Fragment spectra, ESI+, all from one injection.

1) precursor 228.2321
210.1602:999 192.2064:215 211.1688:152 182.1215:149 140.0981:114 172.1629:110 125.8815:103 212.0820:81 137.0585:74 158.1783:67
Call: Ion formula probably C14H30NO+. A better scan would help confirm this. Some main peaks are unassigned, so the spectrum may be mixed. RT 18.3 min.

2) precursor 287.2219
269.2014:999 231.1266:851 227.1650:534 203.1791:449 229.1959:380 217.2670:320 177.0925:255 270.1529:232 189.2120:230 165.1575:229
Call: Ion formula C16H31O4+; adduct and structure open. A better scan would help confirm this. Some main peaks are unassigned, so the spectrum may be mixed. RT 17.8 min.

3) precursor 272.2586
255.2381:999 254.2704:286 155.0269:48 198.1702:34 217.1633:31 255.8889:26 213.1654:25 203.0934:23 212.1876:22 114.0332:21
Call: Ion formula probably C16H34NO2+. Some main peaks are unassigned, so the spectrum may be mixed. RT 17.9 min.

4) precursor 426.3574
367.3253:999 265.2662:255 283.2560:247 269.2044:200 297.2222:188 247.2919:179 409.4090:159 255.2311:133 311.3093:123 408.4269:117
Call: Ion formula probably C25H48NO4+. A better scan would help confirm this. Some main peaks are unassigned, so the spectrum may be mixed. RT 19.5 min.

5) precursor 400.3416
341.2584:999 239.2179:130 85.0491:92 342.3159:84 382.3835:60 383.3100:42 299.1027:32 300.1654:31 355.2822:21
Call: Ion formula probably C23H46NO4+. RT 19.3 min.

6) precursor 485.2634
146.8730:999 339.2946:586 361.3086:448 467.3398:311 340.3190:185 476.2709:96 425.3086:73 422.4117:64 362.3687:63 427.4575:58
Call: Ion formula C23H43NaO7P+; adduct and structure open. A better scan would help confirm this. Some main peaks are unassigned, so the spectrum may be mixed. RT 18.9 min.

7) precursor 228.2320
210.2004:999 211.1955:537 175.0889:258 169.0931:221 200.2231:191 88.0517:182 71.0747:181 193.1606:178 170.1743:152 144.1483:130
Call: Ion formula probably C14H30NO+. A better scan would help confirm this. Some main peaks are unassigned, so the spectrum may be mixed. RT 19.3 min.

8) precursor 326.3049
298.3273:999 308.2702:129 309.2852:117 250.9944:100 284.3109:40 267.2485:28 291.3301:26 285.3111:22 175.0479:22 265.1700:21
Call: Ion formula C20H40NO2+; adduct and structure open. A better scan would help confirm this. Some main peaks are unassigned, so the spectrum may be mixed. RT 19.4 min.

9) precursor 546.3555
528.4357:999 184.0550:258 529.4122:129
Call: Ion formula C28H53NO7P+; adduct and structure open. A better scan would help confirm this. Some main peaks are unassigned, so the spectrum may be mixed. RT 18.3 min.

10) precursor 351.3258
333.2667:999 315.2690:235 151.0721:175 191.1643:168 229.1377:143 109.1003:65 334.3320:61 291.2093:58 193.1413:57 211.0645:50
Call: Ion formula probably C23H43O2+. A better scan would help confirm this. Some main peaks are unassigned, so the spectrum may be mixed. RT 17.9 min.

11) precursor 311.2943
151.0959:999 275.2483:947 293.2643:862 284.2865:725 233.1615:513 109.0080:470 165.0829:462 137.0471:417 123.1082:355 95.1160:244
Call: Ion formula probably C20H39O2+. Some main peaks are unassigned, so the spectrum may be mixed. RT 18.2 min.

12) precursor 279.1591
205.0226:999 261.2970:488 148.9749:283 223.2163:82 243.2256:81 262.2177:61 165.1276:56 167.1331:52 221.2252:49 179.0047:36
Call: Ion formula C16H23O4+; adduct and structure open. A better scan would help confirm this. Some main peaks are unassigned, so the spectrum may be mixed. RT 18.4 min.

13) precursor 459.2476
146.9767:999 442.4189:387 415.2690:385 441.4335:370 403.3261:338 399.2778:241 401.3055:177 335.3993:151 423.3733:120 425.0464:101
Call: Ion formula probably C21H41NaO7P+. A better scan would help confirm this. RT 18.7 min.

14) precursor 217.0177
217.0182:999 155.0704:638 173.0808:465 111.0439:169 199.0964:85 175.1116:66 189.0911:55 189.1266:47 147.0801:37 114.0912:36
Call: By mass alone: 111.0439 C6H7O2+. No formula scored well. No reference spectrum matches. RT 17.8 min.

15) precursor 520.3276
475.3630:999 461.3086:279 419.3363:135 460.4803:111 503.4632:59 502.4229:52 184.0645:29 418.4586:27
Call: Ion formula probably C24H50NNaO7P+. What was isolated is the M+2 isotope of that ion. RT 19.1 min.

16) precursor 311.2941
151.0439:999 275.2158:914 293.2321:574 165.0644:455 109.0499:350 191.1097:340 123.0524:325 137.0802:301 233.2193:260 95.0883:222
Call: Ion formula probably C20H39O2+. Some main peaks are unassigned, so the spectrum may be mixed. RT 19.2 min.

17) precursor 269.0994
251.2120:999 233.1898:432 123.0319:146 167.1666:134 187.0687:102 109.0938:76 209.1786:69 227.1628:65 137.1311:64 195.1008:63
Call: Ion formula probably C17H17OS+. A better scan would help confirm this. Some main peaks are unassigned, so the spectrum may be mixed. RT 19.5 min.

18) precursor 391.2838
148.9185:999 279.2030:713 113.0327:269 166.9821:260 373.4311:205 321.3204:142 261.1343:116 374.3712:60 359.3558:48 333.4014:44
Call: Ion formula C24H39O4+; adduct and structure open. A better scan would help confirm this. Some main peaks are unassigned, so the spectrum may be mixed. RT 18.9 min.

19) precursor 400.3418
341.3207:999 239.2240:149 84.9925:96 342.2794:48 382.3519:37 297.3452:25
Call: Ion formula probably C23H46NO4+. A better scan would help confirm this. Some main peaks are unassigned, so the spectrum may be mixed. RT 18.3 min.

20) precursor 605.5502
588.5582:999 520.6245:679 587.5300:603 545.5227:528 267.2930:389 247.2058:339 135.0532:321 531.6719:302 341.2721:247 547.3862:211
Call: Ion formula C39H73O4+; adduct and structure open. A better scan would help confirm this. Some main peaks are unassigned, so the spectrum may be mixed. RT 18.5 min.

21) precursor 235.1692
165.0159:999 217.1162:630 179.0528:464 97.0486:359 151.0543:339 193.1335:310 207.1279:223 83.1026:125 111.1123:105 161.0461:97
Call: Ion formula C15H23O2+; adduct and structure open. A better scan would help confirm this. Some main peaks are unassigned, so the spectrum may be mixed. RT 18.6 min.

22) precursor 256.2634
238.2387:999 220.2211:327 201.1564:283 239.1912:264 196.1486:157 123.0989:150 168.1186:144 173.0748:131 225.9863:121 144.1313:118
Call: Ion formula probably C16H34NO+. Some main peaks are unassigned, so the spectrum may be mixed. RT 18.1 min.

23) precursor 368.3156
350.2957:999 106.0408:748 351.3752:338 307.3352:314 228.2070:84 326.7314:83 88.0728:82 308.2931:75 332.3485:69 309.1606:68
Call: Ion formula C22H42NO3+; adduct and structure open. A better scan would help confirm this. Some main peaks are unassigned, so the spectrum may be mixed. RT 18.5 min.

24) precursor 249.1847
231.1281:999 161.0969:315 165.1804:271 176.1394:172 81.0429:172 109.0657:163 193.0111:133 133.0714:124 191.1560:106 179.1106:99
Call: Ion formula C16H25O2+; adduct and structure open. A better scan would help confirm this. Some main peaks are unassigned, so the spectrum may be mixed. RT 18.2 min.

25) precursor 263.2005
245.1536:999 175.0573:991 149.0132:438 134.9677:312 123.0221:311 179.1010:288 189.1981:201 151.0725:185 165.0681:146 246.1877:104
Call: Ion formula C17H27O2+; adduct and structure open. A better scan would help confirm this. Some main peaks are unassigned, so the spectrum may be mixed. RT 18.9 min.

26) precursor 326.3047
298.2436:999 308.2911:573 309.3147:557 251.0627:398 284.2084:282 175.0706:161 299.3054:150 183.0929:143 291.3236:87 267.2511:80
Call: Ion formula C20H40NO2+; adduct and structure open. Some main peaks are unassigned, so the spectrum may be mixed. RT 18.4 min.

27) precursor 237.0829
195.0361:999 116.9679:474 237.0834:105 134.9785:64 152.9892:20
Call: Reads as calcium adduct ion (CaC8H21O3S+). RT 19.0 min.

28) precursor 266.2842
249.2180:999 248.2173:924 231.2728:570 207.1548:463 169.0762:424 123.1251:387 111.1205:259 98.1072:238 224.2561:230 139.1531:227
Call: Ion formula C18H36N+; adduct and structure open. A better scan would help confirm this. Some main peaks are unassigned, so the spectrum may be mixed. RT 18.3 min.

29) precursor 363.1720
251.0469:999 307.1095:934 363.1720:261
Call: C20H28O4P+; most likely C20H27O4P as [M+H]+. No structure assigned. Class: Organic phosphoric acids and derivatives. RT 19.2 min.
Possible structures for C20H27O4P [M+H]+ (probability): bis(4-tert-butylphenyl) hydrogen phosphate, CC(C)(C)c1ccc(OP(=O)(O)Oc2ccc(C(C)(C)C)cc2)cc1 28%; bis(2-tert-butylphenyl) hydrogen phosphate, CC(C)(C)c1ccccc1OP(=O)(O)Oc1ccccc1C(C)(C)C 8%; something else 64%
Fragment ions: 251.0469: C12H12O4P+ (C8H16 lost); 307.1095: C16H20O4P+ (C4H8 lost); 363.1720: C20H28O4P+ (precursor)

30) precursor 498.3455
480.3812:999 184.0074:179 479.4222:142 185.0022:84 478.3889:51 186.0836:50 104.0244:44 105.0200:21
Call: Ion formula probably C24H51NO7P+. What was isolated is the M+2 isotope of that ion. RT 19.0 min.

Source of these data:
Source: Homo sapiens
Mass spectrometer: LTQ Orbitrap Velos
Method: lipidomics, positive mode
Time: 0 hours
Material: Calu-3 2B4 cells
Treatment: MERS-CoV delta4b mutant infection
Project: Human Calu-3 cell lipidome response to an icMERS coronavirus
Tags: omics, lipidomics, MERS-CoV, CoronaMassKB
